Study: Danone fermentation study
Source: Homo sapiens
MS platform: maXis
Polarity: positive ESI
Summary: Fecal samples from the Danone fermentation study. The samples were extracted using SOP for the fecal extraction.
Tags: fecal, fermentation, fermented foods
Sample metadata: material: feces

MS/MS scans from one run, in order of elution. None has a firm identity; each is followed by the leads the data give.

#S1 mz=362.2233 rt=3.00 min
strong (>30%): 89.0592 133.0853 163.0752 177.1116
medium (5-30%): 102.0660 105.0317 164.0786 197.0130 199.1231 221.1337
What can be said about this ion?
Low-mass fragments fit 89.0592 C4H9O2+.

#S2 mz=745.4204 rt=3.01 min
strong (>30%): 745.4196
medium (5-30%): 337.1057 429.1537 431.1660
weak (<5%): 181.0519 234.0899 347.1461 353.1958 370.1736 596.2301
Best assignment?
Ion formula probably C32H66NaO17+. Another ion of the same compound would help confirm this.

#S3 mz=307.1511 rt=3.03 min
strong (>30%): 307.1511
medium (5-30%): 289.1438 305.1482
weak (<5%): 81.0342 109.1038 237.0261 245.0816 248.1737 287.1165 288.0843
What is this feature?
Ion formula probably C15H24NaO5+.

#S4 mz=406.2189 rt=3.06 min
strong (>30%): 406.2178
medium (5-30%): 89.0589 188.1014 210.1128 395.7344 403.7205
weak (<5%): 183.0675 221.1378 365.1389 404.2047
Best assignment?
Ion formula probably C20H33NNaO6+. Another ion of the same compound would help confirm this.

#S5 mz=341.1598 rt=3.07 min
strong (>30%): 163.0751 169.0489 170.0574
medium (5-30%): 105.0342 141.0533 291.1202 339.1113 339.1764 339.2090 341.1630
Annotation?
C17H25O7+; most likely C17H24O7 as [M+H]+. No structure assigned. This scan alone may not settle the call.
Peak assignments: 291.1202 C16H19O5+ (CH6O2 lost) | 170.0574 C8H10O4+• | 169.0489 C8H9O4+ | 163.0751 C10H11O2+ | 141.0533 C7H9O3+ | 105.0342 C7H5O+

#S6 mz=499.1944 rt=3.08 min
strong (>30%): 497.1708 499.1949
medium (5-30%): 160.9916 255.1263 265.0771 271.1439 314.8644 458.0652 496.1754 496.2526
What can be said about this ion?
Ion formula probably C25H32NaO9+. Another ion of the same compound would help confirm this.

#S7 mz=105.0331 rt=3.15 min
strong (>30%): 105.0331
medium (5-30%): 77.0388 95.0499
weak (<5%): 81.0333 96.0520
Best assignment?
The ion is C7H5O+. This scan alone may not settle the call.

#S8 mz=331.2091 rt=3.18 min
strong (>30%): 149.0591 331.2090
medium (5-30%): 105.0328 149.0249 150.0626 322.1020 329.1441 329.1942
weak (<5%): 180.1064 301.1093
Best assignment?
Ion formula probably C15H32NaO6+.

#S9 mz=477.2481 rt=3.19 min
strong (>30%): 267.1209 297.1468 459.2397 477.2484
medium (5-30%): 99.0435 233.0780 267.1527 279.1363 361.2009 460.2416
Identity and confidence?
The ion is C26H37O8+. This scan alone may not settle the call.

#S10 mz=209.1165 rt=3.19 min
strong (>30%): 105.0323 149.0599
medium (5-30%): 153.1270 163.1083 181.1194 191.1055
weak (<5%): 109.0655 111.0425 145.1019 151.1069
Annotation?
C12H17O3+; most likely C12H16O3 as [M+H]+. No structure assigned. This scan alone may not settle the call.
Peak assignments: 191.1055 C12H15O2+ (H2O lost) | 153.1270 C10H17O+ (C2O2 lost) | 149.0599 C9H9O2+ (C3H8O lost) | 105.0323 C7H5O+

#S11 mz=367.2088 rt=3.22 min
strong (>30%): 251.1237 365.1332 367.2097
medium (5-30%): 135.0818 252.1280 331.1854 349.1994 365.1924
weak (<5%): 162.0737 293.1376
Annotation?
Ion formula probably C18H32NaO6+.

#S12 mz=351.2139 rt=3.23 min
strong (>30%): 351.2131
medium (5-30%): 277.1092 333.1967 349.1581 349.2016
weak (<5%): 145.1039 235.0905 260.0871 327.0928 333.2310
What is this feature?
No confident match or formula.

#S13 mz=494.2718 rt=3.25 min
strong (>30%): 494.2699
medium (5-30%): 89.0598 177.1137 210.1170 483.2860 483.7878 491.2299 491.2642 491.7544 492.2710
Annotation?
Ion formula probably C24H41NNaO8+. Another ion of the same compound would help confirm this.

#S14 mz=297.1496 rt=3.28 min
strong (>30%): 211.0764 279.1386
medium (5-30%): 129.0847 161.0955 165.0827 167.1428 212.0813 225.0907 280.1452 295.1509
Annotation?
The ion is C19H21O3+. This scan alone may not settle the call.

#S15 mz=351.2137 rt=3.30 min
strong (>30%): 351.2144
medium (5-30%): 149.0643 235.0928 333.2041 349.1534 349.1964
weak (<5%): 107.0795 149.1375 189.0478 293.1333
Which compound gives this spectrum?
Unknown.
